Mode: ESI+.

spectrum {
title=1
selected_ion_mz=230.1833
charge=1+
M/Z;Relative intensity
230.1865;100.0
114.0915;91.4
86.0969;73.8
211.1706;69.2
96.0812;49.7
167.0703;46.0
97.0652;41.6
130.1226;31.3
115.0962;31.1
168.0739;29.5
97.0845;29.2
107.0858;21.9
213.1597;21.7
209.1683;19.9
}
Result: Likely formula C11H23N3O2 ([M+H]+, ion C11H24N3O2+). RT = 56 s

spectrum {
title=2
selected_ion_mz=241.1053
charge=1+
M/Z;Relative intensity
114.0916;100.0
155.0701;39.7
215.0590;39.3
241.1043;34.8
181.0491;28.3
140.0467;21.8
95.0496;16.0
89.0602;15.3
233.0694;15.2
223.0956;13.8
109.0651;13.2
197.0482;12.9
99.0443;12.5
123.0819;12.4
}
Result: Neutral losses: H2O to 223.0956. Fragments with one fitting formula: 109.0651 C7H9O+, 99.0443 C5H7O2+, 89.0602 C4H9O2+. RT = 71 s

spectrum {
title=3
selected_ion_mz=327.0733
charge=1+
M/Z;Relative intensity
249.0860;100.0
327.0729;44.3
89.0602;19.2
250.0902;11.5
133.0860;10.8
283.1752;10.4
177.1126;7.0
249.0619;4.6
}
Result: Tentative composition C9H22NaO7P2+. This ion alone may not settle the call. RT = 72 s

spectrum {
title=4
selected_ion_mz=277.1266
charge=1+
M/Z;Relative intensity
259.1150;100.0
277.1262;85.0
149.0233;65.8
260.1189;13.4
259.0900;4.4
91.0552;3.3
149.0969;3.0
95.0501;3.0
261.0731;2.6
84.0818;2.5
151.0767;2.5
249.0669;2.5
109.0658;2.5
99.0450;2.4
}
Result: Tentative composition C10H22NaO7+. This scan alone may not settle the call. Estimated probability 0.64. RT = 78 s.
Annotated peaks: m/z 259.1150 C10H20NaO6+; m/z 277.1262 C10H22NaO7+ precursor

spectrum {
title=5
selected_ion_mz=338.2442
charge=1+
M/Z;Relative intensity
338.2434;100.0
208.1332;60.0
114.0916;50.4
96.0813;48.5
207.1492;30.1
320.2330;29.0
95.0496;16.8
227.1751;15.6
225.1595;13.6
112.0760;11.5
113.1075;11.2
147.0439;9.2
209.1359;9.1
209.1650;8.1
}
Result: Likely formula C18H31N3O3 ([M+H]+, ion C18H32N3O3+). Estimated probability 0.76. RT = 99 s.
Annotated peaks: m/z 95.0496 C6H7O+; m/z 96.0813 C6H10N+; m/z 112.0760 C6H10NO+; m/z 113.1075 C6H13N2+; m/z 114.0916 C6H12NO+; m/z 147.0439 C9H7O2+; m/z 207.1492 C12H19N2O+; m/z 208.1332 C12H18NO2+; m/z 209.1650 C12H21N2O+; m/z 225.1595 C12H21N2O2+; m/z 227.1751 C12H23N2O2+; m/z 320.2330 C18H30N3O2+; m/z 338.2434 C18H32N3O3+ precursor

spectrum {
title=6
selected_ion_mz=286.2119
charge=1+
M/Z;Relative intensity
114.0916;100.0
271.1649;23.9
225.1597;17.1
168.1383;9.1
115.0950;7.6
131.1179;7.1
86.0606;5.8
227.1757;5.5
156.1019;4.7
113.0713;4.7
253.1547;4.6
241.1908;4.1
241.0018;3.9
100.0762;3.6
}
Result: Tentatively 6-acetamido-N-(4-acetamidobutyl)hexanamide, CC(=O)NCCCCCC(=O)NCCCCNC(C)=O (C14H27N3O3, [M+H]+). Estimated probability 0.59. RT = 100 s.
Annotated peaks: m/z 86.0606 C4H8NO+; m/z 113.0713 C5H9N2O+; m/z 114.0916 C6H12NO+; m/z 131.1179 C6H15N2O+; m/z 156.1019 C8H14NO2+; m/z 168.1383 C10H18NO+; m/z 225.1597 C12H21N2O2+; m/z 227.1757 C12H23N2O2+; m/z 241.1908 C13H25N2O2+
Candidates for C14H27N3O3 [M+H]+, with the chance of each: 6-acetamido-N-(4-acetamidobutyl)hexanamide, CC(=O)NCCCCCC(=O)NCCCCNC(C)=O (0.59); something else (0.41)

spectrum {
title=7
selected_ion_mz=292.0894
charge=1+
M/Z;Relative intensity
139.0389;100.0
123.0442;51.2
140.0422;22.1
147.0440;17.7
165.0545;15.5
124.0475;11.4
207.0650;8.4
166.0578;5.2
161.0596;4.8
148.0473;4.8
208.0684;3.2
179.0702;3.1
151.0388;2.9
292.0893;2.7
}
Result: Likely epicatechin, Oc1cc(O)c2c(c1)OC(c1ccc(O)c(O)c1)C(O)C2 (C15H14O6, [M+H]+). Class: Flavonoids. What was isolated is the M+1 isotope of that ion. Estimated probability 0.75. RT = 107 s

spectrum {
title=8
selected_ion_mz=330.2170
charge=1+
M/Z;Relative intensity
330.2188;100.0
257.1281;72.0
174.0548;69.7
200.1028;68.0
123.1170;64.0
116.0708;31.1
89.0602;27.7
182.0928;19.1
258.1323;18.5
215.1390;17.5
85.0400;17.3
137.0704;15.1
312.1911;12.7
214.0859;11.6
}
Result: Fragments with one fitting formula: 123.1170 C9H15+, 116.0708 C5H10NO2+, 89.0602 C4H9O2+, 85.0400 C3H5N2O+. RT = 113 s

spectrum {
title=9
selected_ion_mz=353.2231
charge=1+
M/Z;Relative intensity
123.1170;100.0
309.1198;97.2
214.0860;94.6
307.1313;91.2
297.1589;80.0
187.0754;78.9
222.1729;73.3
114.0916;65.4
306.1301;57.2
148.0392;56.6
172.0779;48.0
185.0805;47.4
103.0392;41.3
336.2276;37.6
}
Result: Fragments with one fitting formula: 123.1170 C9H15+, 114.0916 C6H12NO+, 103.0392 C4H7O3+. RT = 114 s

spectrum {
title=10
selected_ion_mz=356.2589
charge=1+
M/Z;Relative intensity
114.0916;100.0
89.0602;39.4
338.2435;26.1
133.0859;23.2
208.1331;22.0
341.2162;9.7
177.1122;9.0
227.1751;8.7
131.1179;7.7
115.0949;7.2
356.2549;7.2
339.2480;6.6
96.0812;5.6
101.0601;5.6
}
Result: Fragments with one fitting formula: 131.1179 C6H15N2O+, 114.0916 C6H12NO+, 101.0601 C5H9O2+, 96.0812 C6H10N+, 89.0602 C4H9O2+. RT = 125 s

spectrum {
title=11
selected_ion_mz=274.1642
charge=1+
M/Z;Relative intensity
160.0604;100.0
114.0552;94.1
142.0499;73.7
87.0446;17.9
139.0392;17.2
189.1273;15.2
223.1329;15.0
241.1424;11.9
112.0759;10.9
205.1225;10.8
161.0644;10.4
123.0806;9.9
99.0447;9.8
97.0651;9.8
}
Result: Likely formula C13H23NO5 ([M+H]+, ion C13H24NO5+). Class: Carboxylic acids and derivatives. Estimated probability 0.83. RT = 129 s.
Annotated peaks: m/z 87.0446 C4H7O2+; m/z 97.0651 C6H9O+; m/z 99.0447 C5H7O2+; m/z 112.0759 C6H10NO+; m/z 114.0552 C5H8NO2+; m/z 123.0806 C8H11O+; m/z 139.0392 C7H7O3+; m/z 142.0499 C6H8NO3+; m/z 160.0604 C6H10NO4+

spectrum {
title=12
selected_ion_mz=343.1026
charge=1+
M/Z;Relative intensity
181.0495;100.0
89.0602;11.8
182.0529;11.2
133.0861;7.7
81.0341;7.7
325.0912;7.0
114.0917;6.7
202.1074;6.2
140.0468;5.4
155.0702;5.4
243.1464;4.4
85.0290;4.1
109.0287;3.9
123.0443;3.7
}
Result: [M+H-H2O]+ of C15H20O10; a weak lead is COc1cc(C(=O)OCC2OC(O)C(O)C(O)C2O)cc(OC)c1O or something close to it. Estimated probability 0.51. RT = 131 s.
Annotated peaks: m/z 81.0341 C5H5O+; m/z 85.0290 C4H5O2+; m/z 89.0602 C4H9O2+; m/z 155.0702 C8H11O3+; m/z 181.0495 C9H9O4+; m/z 325.0912 C15H17O8+
Candidates for C15H20O10 [M+H-H2O]+, with the chance of each: COc1cc(C(=O)OCC2OC(O)C(O)C(O)C2O)cc(OC)c1O (0.38); Benzoic acid + 1O, 2MeO, O-Hex, COc1cc(C(=O)OC2OC(CO)C(O)C(O)C2O)cc(OC)c1O (0.09); something else (0.53)

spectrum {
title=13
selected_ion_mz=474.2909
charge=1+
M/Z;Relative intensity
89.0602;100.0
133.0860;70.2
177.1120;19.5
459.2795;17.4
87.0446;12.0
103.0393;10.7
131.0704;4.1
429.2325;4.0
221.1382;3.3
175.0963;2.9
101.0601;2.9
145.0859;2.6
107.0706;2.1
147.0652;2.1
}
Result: Likely formula C20H40O11 ([M+NH4]+, ion C20H44NO11+). Estimated probability 0.87. RT = 133 s.
Annotated peaks: m/z 87.0446 C4H7O2+; m/z 89.0602 C4H9O2+; m/z 103.0393 C4H7O3+; m/z 131.0704 C6H11O3+; m/z 177.1120 C8H17O4+; m/z 429.2325 C18H37O11+
Candidates for C20H40O11 [M+NH4]+, with the chance of each: O=C(O)CCCOCCOCCOCCOCCOCCOCCOCCOCCO (in silico) (0.07); COC(=O)CCOCCOCCOCCOCCOCCOCCOCCOCCO (0.06); something else (0.87)

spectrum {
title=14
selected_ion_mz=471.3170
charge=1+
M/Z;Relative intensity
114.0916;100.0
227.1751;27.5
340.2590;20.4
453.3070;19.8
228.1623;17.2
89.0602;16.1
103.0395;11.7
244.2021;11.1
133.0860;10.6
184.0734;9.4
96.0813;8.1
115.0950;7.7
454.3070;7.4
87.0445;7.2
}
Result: Likely formula C23H42N4O6 ([M+H]+, ion C23H43N4O6+). Class: Fatty Acyls. Estimated probability 0.86. RT = 135 s.
Annotated peaks: m/z 87.0445 C4H7O2+; m/z 96.0813 C6H10N+; m/z 103.0395 C4H7O3+; m/z 114.0916 C6H12NO+; m/z 227.1751 C12H23N2O2+; m/z 228.1623 C15H20N2+•; m/z 244.2021 C12H26N3O2+; m/z 340.2590 C18H34N3O3+; m/z 453.3070 C23H41N4O5+
Candidates for C23H42N4O6 [M+H]+, with the chance of each: NC(=O)CCCCCNC(=O)CCCCCNC(=O)CCCCCNC(=O)CCCC(=O)O (in silico) (0.10); something else (0.90)

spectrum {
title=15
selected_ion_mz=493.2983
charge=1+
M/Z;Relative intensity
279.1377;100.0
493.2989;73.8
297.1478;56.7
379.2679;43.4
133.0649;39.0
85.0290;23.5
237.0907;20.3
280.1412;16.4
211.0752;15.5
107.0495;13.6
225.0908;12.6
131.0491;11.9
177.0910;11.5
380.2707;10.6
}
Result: Likely formula C23H42N4O6 ([M+Na]+, ion C23H42N4NaO6+). Class: Fatty Acyls. This ion alone may not settle the call. Estimated probability 0.84. RT = 135 s.
Annotated peaks: m/z 85.0290 C4H5O2+; m/z 107.0495 C7H7O+; m/z 131.0491 C9H7O+; m/z 133.0649 C9H9O+; m/z 177.0910 C11H13O2+; m/z 211.0752 C14H11O2+; m/z 225.0908 C15H13O2+; m/z 237.0907 C16H13O2+; m/z 379.2679 C18H36N4NaO3+; m/z 493.2989 C23H42N4NaO6+ precursor

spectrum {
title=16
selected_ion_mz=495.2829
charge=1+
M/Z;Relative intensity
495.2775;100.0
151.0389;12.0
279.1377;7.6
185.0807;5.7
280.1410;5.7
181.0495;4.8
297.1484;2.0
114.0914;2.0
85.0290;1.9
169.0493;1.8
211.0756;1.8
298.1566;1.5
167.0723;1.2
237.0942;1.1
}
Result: Fragments with one fitting formula: 114.0914 C6H12NO+, 85.0290 C4H5O2+. RT = 146 s

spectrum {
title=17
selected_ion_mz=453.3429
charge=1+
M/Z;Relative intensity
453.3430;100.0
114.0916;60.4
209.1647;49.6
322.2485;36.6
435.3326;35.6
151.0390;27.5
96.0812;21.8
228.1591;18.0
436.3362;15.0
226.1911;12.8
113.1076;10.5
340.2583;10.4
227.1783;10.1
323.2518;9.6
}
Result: Tentative composition C24H45N4O4+. Estimated probability 0.77. RT = 154 s.
Annotated peaks: m/z 96.0812 C6H10N+; m/z 113.1076 C6H13N2+; m/z 114.0916 C6H12NO+; m/z 151.0390 C8H7O3+; m/z 209.1647 C12H21N2O+; m/z 226.1911 C12H24N3O+; m/z 228.1591 C12H22NO3+; m/z 322.2485 C18H32N3O2+; m/z 340.2583 C18H34N3O3+; m/z 435.3326 C24H43N4O3+; m/z 453.3430 C24H45N4O4+ precursor

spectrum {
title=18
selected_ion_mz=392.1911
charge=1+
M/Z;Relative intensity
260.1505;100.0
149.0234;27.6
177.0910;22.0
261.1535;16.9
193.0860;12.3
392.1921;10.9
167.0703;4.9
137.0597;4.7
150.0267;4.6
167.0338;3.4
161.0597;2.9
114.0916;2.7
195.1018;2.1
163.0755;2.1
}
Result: Reads as magnesium adduct ion (MgC16H33N2O5Cl+). Estimated probability 0.54. RT = 154 s

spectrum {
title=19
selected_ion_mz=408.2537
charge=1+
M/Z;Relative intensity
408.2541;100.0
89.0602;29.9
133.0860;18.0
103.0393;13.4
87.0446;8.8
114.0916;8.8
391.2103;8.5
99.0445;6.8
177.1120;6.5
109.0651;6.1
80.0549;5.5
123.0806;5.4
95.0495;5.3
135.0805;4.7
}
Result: Fragments with one fitting formula: 135.0805 C9H11O+, 123.0806 C8H11O+, 114.0916 C6H12NO+, 109.0651 C7H9O+, 103.0393 C4H7O3+, 99.0445 C5H7O2+, 95.0495 C6H7O+, 89.0602 C4H9O2+, 87.0446 C4H7O2+. RT = 167 s

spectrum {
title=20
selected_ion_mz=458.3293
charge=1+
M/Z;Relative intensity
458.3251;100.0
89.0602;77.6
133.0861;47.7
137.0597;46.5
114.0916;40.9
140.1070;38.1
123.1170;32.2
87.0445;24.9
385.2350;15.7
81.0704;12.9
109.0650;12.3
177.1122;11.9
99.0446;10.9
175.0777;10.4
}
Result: Fragments with one fitting formula: 140.1070 C8H14NO+, 123.1170 C9H15+, 114.0916 C6H12NO+, 109.0650 C7H9O+, 99.0446 C5H7O2+, 89.0602 C4H9O2+, 87.0445 C4H7O2+, 81.0704 C6H9+. RT = 167 s

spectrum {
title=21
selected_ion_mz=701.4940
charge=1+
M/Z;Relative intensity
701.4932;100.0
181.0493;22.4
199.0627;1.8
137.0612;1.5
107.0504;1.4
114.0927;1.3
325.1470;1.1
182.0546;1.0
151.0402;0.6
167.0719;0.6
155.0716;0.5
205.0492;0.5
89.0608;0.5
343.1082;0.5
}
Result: Likely formula C36H66N6O6 ([M+Na]+, ion C36H66N6NaO6+). Class: Lactams. This ion alone may not settle the call. Estimated probability 0.83. RT = 169 s

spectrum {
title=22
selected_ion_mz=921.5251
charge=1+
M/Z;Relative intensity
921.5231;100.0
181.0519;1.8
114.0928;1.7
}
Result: Tentative composition C40H82NaO21+. This ion alone may not settle the call. RT = 173 s

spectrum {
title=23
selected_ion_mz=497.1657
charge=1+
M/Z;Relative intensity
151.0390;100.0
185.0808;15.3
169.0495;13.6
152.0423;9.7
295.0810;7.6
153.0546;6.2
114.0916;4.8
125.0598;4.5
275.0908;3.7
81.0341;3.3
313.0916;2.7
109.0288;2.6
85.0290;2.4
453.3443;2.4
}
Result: [M+H]+ of C23H28O12; a weak lead is COc1cc(C(=O)OCC2OC(Oc3cc(OC)c(OC)c(OC)c3)C(O)C(O)C2O)ccc1O or something close to it. Class: Tannins. Estimated probability 0.53. RT = 180 s.
Annotated peaks: m/z 125.0598 C7H9O2+; m/z 151.0390 C8H7O3+; m/z 153.0546 C8H9O3+; m/z 169.0495 C8H9O4+; m/z 185.0808 C9H13O4+; m/z 295.0810 C14H15O7+
Candidates for C23H28O12 [M+H]+, with the chance of each: COc1cc(C(=O)OCC2OC(Oc3cc(OC)c(OC)c(OC)c3)C(O)C(O)C2O)ccc1O (0.53); something else (0.47)

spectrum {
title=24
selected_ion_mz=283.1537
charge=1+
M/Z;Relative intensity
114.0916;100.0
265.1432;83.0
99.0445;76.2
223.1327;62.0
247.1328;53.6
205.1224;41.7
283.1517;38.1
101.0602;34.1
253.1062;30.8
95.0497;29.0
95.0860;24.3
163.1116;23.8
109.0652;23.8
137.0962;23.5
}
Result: Likely formula C15H22O5 ([M+H]+, ion C15H23O5+). Estimated probability 0.90. RT = 183 s.
Annotated peaks: m/z 95.0497 C6H7O+; m/z 95.0860 C7H11+; m/z 99.0445 C5H7O2+; m/z 101.0602 C5H9O2+; m/z 109.0652 C7H9O+; m/z 137.0962 C9H13O+; m/z 163.1116 C11H15O+; m/z 205.1224 C13H17O2+; m/z 223.1327 C13H19O3+; m/z 247.1328 C15H19O3+; m/z 253.1062 C13H17O5+; m/z 265.1432 C15H21O4+; m/z 283.1517 C15H23O5+ precursor
Candidates for C15H22O5 [M+H]+, with the chance of each: artemisinin, CC1CCC2C(C)C(=O)OC3OC4(C)CCC1C32OO4 (0.11); CC(C=CC1(O)C2(C)COC1(C)CC(O)C2)=CC(=O)O (0.08); CC1CCC2C3(COC4OC5(C)CCC1C42OO5)CO3 (0.04); Merulin C, (rel)-, CC1(C)C=CC(=O)C2(C)OOC3CC12CCC3(O)CO (0.04); something else (0.73)

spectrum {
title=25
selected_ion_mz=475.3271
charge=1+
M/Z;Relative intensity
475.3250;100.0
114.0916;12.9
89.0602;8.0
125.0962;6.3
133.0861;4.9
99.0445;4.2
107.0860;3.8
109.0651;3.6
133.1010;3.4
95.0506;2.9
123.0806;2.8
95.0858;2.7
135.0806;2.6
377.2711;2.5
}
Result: Fragments with one fitting formula: 135.0806 C9H11O+, 125.0962 C8H13O+, 123.0806 C8H11O+, 114.0916 C6H12NO+, 109.0651 C7H9O+, 107.0860 C8H11+, 99.0445 C5H7O2+, 95.0858 C7H11+, 89.0602 C4H9O2+. RT = 189 s

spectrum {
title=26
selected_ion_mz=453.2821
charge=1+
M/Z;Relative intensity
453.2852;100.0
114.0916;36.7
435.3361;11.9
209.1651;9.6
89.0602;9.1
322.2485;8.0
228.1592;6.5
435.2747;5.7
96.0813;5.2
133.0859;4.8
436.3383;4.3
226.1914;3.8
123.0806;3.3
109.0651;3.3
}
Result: Fragments with one fitting formula: 123.0806 C8H11O+, 114.0916 C6H12NO+, 109.0651 C7H9O+, 96.0813 C6H10N+, 89.0602 C4H9O2+. RT = 192 s

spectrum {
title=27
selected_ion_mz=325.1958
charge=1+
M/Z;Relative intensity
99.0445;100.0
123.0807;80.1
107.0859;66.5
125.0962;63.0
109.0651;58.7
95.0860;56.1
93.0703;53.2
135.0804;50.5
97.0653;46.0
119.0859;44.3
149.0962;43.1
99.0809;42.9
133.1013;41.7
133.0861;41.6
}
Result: Formula candidates: C13H29N2O7+ (score 0.09, explains 100%). Fragments with one fitting formula: 149.0962 C10H13O+, 135.0804 C9H11O+, 125.0962 C8H13O+, 123.0807 C8H11O+, 119.0859 C9H11+, 109.0651 C7H9O+, 107.0859 C8H11+, 99.0809 C6H11O+, 99.0445 C5H7O2+, 97.0653 C6H9O+, 95.0860 C7H11+, 93.0703 C7H9+. RT = 202 s

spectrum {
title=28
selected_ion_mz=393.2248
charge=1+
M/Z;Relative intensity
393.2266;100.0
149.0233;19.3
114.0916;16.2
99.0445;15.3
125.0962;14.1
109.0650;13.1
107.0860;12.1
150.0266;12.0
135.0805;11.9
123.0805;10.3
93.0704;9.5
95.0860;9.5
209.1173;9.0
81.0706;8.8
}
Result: Fragments with one fitting formula: 135.0805 C9H11O+, 125.0962 C8H13O+, 123.0805 C8H11O+, 114.0916 C6H12NO+, 109.0650 C7H9O+, 107.0860 C8H11+, 99.0445 C5H7O2+, 95.0860 C7H11+, 93.0704 C7H9+, 81.0706 C6H9+. RT = 205 s

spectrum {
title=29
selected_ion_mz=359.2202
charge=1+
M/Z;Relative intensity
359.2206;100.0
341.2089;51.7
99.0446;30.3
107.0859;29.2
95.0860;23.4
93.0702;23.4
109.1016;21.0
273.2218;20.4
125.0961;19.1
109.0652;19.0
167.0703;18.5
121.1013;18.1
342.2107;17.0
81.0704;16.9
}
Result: The ion is C22H31O4+. This scan alone may not settle the call. Estimated probability 0.95. RT = 237 s.
Annotated peaks: m/z 81.0704 C6H9+; m/z 93.0702 C7H9+; m/z 95.0860 C7H11+; m/z 99.0446 C5H7O2+; m/z 107.0859 C8H11+; m/z 109.0652 C7H9O+; m/z 109.1016 C8H13+; m/z 121.1013 C9H13+; m/z 125.0961 C8H13O+; m/z 167.0703 C9H11O3+; m/z 273.2218 C19H29O+; m/z 359.2206 C22H31O4+ precursor

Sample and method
Source given for the study: environmental samples
MS platform: Q Exactive
Preparation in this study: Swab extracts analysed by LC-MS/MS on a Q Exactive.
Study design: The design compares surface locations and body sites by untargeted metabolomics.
Material: car surface swab
Area: Driver
Title: MS Human habitat Group 3
Tags: Human Habitats, Environmental Chemistry, GNPS, MS 2016
Repository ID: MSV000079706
